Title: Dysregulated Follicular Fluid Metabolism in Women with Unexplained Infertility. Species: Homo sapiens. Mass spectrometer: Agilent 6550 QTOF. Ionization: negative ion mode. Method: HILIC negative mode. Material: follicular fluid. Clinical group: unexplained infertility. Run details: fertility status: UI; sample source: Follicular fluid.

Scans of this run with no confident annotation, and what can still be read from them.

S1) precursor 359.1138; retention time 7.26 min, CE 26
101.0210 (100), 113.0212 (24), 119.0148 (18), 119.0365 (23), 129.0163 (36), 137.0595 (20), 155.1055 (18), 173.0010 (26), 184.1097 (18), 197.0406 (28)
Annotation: No confident match or formula.

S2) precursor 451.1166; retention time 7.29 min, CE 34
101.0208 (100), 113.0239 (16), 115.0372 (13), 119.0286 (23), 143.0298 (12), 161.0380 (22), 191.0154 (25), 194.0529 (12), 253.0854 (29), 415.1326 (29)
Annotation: Small ions: 113.0239 C5H5O3-.

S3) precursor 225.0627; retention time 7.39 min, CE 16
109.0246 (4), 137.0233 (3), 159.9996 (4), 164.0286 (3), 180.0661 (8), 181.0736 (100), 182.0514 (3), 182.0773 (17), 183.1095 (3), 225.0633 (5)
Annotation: Ranked ion formulas (unconfirmed): C6H14N2O5P- (score 0.32, explains 47%). Neutral losses: CO2 to 181.0736.

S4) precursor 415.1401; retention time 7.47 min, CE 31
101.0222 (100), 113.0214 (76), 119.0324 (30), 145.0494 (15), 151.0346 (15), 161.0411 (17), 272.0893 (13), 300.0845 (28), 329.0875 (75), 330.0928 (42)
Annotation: No confident match or formula.

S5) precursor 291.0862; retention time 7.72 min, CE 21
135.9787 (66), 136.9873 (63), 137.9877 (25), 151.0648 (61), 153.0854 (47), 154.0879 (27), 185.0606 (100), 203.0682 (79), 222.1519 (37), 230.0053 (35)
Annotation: Tentative composition C15H15O6-. Some main peaks are unassigned, so the spectrum may be mixed.

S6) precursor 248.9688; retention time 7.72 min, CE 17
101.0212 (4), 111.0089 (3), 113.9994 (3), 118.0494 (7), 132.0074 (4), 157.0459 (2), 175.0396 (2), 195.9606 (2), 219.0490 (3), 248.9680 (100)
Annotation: Not annotated.

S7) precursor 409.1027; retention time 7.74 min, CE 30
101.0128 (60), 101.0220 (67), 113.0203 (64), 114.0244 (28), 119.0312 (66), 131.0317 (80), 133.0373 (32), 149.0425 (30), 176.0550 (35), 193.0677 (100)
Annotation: No confident match or formula.

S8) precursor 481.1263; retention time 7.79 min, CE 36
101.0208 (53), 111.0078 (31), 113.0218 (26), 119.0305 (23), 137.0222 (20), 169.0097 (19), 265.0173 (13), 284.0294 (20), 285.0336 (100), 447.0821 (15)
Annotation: Small ions: 111.0078 C5H3O3-.

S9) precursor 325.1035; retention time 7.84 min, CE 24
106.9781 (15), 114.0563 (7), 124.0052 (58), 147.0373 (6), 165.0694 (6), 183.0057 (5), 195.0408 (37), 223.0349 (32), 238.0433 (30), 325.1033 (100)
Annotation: Unassigned.

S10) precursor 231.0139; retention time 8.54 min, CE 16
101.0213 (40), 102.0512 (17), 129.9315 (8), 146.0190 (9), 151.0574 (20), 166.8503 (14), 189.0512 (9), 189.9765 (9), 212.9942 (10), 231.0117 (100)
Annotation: Neutral losses: SO3 to 151.0574.

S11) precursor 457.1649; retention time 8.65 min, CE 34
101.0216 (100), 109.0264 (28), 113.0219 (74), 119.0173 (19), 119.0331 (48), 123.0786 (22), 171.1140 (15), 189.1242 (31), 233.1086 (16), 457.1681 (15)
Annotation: Not annotated.

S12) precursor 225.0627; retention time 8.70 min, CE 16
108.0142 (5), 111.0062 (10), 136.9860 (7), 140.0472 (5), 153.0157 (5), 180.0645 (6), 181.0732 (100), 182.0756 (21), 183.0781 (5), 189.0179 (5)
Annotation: Ranked ion formulas (unconfirmed): C6H14N2O5P- (score 0.08, explains 39%). Neutral losses: CO2 to 181.0732.

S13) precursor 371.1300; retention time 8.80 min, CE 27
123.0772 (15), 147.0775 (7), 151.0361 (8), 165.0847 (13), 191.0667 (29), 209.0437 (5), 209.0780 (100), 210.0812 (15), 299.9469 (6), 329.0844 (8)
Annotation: Neutral losses: C6H10O5 to 209.0780, C6H12O6 to 191.0667.

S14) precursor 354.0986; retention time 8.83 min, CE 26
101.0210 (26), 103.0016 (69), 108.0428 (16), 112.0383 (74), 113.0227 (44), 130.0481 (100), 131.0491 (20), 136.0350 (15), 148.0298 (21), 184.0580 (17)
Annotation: Small ions: 113.0227 C5H5O3-.

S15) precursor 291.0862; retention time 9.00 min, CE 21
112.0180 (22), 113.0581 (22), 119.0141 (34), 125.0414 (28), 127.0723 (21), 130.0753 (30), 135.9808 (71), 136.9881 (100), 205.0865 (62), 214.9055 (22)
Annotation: Neutral losses: C3H2O3 to 205.0865.
